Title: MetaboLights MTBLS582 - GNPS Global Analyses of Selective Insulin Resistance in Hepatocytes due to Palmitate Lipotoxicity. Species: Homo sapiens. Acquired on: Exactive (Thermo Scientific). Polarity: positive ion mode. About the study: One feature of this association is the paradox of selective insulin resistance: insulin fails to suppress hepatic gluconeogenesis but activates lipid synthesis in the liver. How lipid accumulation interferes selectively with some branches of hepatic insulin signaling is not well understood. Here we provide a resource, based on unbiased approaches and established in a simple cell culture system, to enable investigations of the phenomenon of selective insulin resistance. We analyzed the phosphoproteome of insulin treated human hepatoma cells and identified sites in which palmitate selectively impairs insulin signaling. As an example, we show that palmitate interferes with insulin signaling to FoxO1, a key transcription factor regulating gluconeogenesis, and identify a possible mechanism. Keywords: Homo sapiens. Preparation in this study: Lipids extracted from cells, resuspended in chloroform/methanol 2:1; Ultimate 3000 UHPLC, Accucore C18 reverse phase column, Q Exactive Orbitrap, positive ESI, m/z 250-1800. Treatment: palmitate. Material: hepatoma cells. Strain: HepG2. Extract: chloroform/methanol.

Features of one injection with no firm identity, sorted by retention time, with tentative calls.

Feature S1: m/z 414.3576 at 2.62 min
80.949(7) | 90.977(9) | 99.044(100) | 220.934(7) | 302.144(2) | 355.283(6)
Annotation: Tentative composition C24H48NO4+.
Peak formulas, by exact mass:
- 99.044 = C5H7O2+

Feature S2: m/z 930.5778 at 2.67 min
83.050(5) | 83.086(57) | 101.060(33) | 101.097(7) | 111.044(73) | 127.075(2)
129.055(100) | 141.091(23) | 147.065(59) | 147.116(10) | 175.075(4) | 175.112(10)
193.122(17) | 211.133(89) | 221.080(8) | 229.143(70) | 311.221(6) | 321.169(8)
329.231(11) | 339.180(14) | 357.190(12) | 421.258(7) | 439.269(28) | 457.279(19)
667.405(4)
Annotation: C48H84NO16+; most likely C48H80O16 as [M+NH4]+. No structure assigned.
Peak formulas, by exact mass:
- 457.279 = C34H35N+•
- 339.180 = C18H27O6+
- 193.122 = C12H17O2+
- 175.112 = C12H15O+
- 175.075 = C11H11O2+
- 147.065 = C6H11O4+
- 141.091 = C8H13O2+
- 129.055 = C6H9O3+
- 111.044 = C6H7O2+
- 101.097 = C6H13O+
- 101.060 = C5H9O2+
- 83.086 = C6H11+
- 83.050 = C5H7O+

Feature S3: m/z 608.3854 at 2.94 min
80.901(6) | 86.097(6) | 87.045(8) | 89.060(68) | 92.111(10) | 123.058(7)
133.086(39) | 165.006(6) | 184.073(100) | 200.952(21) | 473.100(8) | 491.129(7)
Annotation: Fragments with one fitting formula: 89.060 C4H9O2+, 87.045 C4H7O2+, 86.097 C5H12N+.

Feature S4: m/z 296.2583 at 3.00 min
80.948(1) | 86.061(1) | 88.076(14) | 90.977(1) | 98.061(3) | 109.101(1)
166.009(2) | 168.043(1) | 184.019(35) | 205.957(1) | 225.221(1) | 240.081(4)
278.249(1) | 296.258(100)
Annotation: Tentative composition C18H34NO2+. This spectrum alone may not be enough to confirm it.

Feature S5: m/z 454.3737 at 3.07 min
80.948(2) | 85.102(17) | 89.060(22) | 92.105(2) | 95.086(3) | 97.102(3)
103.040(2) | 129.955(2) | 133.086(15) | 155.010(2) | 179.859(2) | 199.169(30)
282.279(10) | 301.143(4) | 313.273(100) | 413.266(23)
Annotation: Tentative composition C23H52NO7+. This spectrum alone may not be enough to confirm it. Much of the strong signal is not assigned to this ion.

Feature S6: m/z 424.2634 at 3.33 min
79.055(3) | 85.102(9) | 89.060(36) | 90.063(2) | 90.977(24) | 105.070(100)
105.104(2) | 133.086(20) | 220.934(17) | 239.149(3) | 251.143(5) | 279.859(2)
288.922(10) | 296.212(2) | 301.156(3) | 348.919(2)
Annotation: Fragments with one fitting formula: 105.070 C8H9+, 89.060 C4H9O2+, 85.102 C6H13+.

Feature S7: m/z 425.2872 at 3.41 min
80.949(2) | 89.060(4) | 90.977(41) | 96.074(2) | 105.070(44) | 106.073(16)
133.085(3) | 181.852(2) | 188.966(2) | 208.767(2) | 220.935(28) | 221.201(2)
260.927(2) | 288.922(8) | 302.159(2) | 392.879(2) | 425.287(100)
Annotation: Fragments with one fitting formula: 105.070 C8H9+, 89.060 C4H9O2+.

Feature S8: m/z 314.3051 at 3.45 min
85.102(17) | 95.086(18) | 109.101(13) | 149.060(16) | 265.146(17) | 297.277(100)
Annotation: Composition C19H40NO2+; not identified further.

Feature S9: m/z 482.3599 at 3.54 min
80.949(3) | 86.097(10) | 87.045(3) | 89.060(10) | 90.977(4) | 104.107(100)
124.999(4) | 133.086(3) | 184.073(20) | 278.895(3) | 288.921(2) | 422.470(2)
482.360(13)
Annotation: Likely the lipid LPC O-16:0 (C24H52NO6P, [M+H]+).
Peak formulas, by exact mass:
- 482.360 = C24H53NO6P+ precursor
- 184.073 = C5H15NO4P+
- 104.107 = C5H14NO+
- 86.097 = C5H12N+

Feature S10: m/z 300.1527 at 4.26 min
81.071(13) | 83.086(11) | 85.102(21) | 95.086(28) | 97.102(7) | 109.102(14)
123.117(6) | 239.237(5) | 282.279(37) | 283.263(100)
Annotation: Fragments with one fitting formula: 109.102 C8H13+, 97.102 C7H13+, 95.086 C7H11+, 85.102 C6H13+, 83.086 C6H11+, 81.071 C6H9+.

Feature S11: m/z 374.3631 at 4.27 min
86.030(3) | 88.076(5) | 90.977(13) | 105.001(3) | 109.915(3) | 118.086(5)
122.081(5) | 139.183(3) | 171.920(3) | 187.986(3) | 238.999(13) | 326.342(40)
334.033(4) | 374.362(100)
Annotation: Tentative composition C22H48NO3+.

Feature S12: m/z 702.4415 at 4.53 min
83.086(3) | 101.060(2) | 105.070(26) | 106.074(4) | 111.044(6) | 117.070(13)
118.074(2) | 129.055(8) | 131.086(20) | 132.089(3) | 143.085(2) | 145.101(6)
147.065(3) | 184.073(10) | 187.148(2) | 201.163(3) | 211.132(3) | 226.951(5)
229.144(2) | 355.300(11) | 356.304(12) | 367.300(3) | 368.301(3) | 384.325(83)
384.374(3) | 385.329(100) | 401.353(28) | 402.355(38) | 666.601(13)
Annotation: Fragments with one fitting formula: 145.101 C11H13+, 131.086 C10H11+, 129.055 C6H9O3+, 117.070 C9H9+, 111.044 C6H7O2+, 105.070 C8H9+.

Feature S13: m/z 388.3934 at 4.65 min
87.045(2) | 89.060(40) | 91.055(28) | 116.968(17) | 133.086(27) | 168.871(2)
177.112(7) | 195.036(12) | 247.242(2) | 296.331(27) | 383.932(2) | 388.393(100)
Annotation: Fragments with one fitting formula: 91.055 C7H7+, 89.060 C4H9O2+.

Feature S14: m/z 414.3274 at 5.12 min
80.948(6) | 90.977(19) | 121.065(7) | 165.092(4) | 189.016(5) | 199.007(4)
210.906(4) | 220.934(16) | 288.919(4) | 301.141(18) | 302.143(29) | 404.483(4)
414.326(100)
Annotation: Fragments with one fitting formula: 165.092 C10H13O2+, 121.065 C8H9O+.

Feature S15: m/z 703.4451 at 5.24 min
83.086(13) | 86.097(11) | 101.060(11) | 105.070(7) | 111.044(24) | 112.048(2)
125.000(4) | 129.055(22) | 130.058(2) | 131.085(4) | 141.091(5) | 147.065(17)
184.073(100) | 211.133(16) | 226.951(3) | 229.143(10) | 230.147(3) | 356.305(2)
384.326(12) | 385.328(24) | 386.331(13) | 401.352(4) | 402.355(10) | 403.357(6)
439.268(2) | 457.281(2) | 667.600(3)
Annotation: Fragments with one fitting formula: 129.055 C6H9O3+, 111.044 C6H7O2+, 105.070 C8H9+, 101.060 C5H9O2+, 86.097 C5H12N+, 83.086 C6H11+.

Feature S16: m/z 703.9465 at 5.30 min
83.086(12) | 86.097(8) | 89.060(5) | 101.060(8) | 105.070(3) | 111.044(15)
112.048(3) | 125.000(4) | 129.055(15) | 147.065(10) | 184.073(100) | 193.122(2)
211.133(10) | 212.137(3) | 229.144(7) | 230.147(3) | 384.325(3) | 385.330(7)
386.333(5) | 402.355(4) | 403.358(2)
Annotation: Fragments with one fitting formula: 129.055 C6H9O3+, 111.044 C6H7O2+, 101.060 C5H9O2+, 86.097 C5H12N+, 83.086 C6H11+.
